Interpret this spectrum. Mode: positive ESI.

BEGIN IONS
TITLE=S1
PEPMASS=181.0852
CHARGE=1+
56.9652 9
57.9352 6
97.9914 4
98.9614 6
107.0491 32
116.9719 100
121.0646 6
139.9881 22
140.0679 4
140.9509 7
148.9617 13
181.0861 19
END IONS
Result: Best ion formula, uncertain: C10H13O3+. May be an in-source fragment. Much of the strong signal is not assigned to this ion. It comes off at 2.8 min.

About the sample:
Species: Mus musculus
MS platform: Q Exactive
Material: kidney
Method: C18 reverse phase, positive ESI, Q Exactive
Extract: methanol-water (1:1)
Sex: female
Dataset: ABX 3D Mouse Plates 17-21
MassIVE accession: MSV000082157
